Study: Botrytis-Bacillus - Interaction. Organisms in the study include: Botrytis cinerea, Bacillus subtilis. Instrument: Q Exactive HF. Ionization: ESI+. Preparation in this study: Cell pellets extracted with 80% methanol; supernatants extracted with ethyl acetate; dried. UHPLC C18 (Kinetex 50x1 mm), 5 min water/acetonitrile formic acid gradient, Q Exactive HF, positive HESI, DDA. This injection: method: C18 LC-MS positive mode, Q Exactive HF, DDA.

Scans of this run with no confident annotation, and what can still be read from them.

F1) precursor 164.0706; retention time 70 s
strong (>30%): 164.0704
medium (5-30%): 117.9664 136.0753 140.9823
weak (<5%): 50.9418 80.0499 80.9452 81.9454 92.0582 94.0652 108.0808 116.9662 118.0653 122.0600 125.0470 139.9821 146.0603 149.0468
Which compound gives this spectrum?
Ion formula C9H10NO2+; adduct and structure open.

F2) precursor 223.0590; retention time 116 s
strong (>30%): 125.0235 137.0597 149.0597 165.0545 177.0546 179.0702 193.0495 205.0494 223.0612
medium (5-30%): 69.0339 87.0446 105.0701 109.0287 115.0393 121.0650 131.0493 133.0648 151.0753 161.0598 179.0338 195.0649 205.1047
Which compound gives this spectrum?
Neutral losses: CH2O to 193.0495, CH2O2 to 177.0546, C2H2O3 to 149.0597, C3H2O3 to 137.0597. Fragments with one fitting formula: 125.0235 C6H5O3+, 121.0650 C8H9O+, 115.0393 C5H7O3+, 109.0287 C6H5O2+, 105.0701 C8H9+, 87.0446 C4H7O2+, 69.0339 C4H5O+. No formula scored well. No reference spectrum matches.

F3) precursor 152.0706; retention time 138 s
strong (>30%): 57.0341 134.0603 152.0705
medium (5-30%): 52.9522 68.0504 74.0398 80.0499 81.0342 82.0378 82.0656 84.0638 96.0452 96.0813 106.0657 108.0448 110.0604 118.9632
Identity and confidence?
Likely formula C8H9NO2 ([M+H]+, ion C8H10NO2+). (p = 0.72).
Ranked candidates for C8H9NO2 [M+H]+: 5-propanoyl-1H-pyrrole-2-carbaldehyde, CCC(=O)c1ccc(C=O)[nH]1, p=0.28; 4-propanoyl-1H-pyrrole-2-carbaldehyde, CCC(=O)c1c[nH]c(C=O)c1, p=0.07; 1-(1H-pyrrol-2-yl)butane-1,2-dione, CCC(=O)C(=O)c1ccc[nH]1, p=0.06; something else, p=0.59
Assigned peaks: 152.0705 = C8H10NO2+ precursor; 134.0603 = C8H8NO+ (loss of H2O); 110.0604 = C6H8NO+ (loss of C2H2O); 108.0448 = C6H6NO+ (loss of C2H4O); 106.0657 = C7H8N+ (loss of CH2O2); 96.0813 = C6H10N+ (loss of C2O2); 96.0452 = C5H6NO+ (loss of C3H4O); 82.0656 = C5H8N+ (loss of C3H2O2); 81.0342 = C5H5O+ (loss of C3H5NO); 80.0499 = C5H6N+ (loss of C3H4O2); 68.0504 = C4H6N+ (loss of C4H4O2); 57.0341 = C3H5O+ (loss of C5H5NO)

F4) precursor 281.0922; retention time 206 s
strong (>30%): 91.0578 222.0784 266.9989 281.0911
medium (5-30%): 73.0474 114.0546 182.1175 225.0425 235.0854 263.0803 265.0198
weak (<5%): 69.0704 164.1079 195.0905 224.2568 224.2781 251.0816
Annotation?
Reads as metal adduct ion. (p = 0.76)

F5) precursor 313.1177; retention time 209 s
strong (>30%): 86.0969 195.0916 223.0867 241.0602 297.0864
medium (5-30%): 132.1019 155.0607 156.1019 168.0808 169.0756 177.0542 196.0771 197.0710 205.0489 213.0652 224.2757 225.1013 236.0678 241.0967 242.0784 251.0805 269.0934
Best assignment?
Likely formula C17H16N2O4 ([M+H]+, ion C17H17N2O4+). This scan alone may not settle the call. (p = 0.85).
Assigned peaks: 269.0934 = C15H13N2O3+ (loss of C2H4O); 241.0967 = C14H13N2O2+ (loss of C3H4O2); 241.0602 = C13H9N2O3+ (loss of C4H8O); 223.0867 = C14H11N2O+ (loss of C3H6O3); 205.0489 = C11H9O4+ (loss of C6H8N2); 197.0710 = C12H9N2O+ (loss of C5H8O3); 195.0916 = C13H11N2+ (loss of C4H6O4); 177.0542 = C10H9O3+ (loss of C7H8N2O); 169.0756 = C11H9N2+ (loss of C6H8O4); 168.0808 = C12H10N+ (loss of C5H7NO4); 155.0607 = C10H7N2+ (loss of C7H10O4)

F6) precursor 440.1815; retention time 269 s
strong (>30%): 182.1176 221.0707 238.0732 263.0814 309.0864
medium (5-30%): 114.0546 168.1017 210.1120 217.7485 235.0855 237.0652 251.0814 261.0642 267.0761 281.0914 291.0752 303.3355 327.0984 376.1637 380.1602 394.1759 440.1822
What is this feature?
Likely formula C23H25N3O6 ([M+H]+, ion C23H26N3O6+). (p = 0.95).
Assigned peaks: 440.1822 = C23H26N3O6+ precursor; 394.1759 = C22H24N3O4+ (loss of CH2O2); 380.1602 = C21H22N3O4+ (loss of C2H4O2); 376.1637 = C19H24N2O6+•; 327.0984 = C17H15N2O5+ (loss of C6H11NO); 291.0752 = C14H13NO6+•; 267.0761 = C15H11N2O3+ (loss of C8H15NO3); 263.0814 = C16H11N2O2+ (loss of C7H15NO4); 251.0814 = C15H11N2O2+ (loss of C8H15NO4); 238.0732 = C14H10N2O2+•; 221.0707 = C14H9N2O+; 210.1120 = C11H16NO3+; 182.1176 = C10H16NO2+; 168.1017 = C9H14NO2+; 114.0546 = C5H8NO2+

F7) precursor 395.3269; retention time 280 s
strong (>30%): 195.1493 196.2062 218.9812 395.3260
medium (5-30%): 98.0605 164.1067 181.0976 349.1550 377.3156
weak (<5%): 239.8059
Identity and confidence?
Tentative composition C23H43N2O3+. (p = 0.53).
Assigned peaks: 395.3260 = C23H43N2O3+ precursor; 196.2062 = C13H26N+ (loss of C10H17NO3); 195.1493 = C11H19N2O+; 181.0976 = C9H13N2O2+; 164.1067 = C10H14NO+; 98.0605 = C5H8NO+

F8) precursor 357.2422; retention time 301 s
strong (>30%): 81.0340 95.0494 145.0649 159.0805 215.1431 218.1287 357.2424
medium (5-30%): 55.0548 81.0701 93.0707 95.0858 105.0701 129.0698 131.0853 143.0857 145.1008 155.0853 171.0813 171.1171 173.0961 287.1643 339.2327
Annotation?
Neutral losses: H2O to 339.2327. Fragments with one fitting formula: 171.1171 C13H15+, 155.0853 C12H11+, 143.0857 C11H11+, 131.0853 C10H11+, 129.0698 C10H9+, 105.0701 C8H9+, 95.0858 C7H11+, 95.0494 C6H7O+, 81.0701 C6H9+, 81.0340 C5H5O+. No formula scored well. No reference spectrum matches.

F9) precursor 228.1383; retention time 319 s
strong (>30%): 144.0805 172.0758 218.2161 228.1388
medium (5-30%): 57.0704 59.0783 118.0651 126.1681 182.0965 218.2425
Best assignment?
Likely formula C15H17NO ([M+H]+, ion C15H18NO+). (p = 0.86).
Ranked candidates for C15H17NO [M+H]+: 2,2,5-trimethyl-3,4-dihydropyrano[2,3-b]quinoline, Cc1c2c(nc3ccccc13)OC(C)(C)CC2, p=0.12; 2,2-dimethyl-1,3,4,10-tetrahydroacridin-9-one, CC1(C)CCc2[nH]c3ccccc3c(=O)c2C1, p=0.05; something else, p=0.83
Assigned peaks: 228.1388 = C15H18NO+ precursor; 182.0965 = C13H12N+ (loss of C2H6O); 172.0758 = C11H10NO+ (loss of C4H8); 144.0805 = C10H10N+ (loss of C5H8O); 118.0651 = C8H8N+ (loss of C7H10O); 57.0704 = C4H9+ (loss of C11H9NO)

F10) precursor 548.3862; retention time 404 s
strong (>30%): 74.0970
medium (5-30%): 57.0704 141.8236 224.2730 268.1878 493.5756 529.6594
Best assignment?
Fragments with one fitting formula: 74.0970 C4H12N+, 57.0704 C4H9+. No formula scored well. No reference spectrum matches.
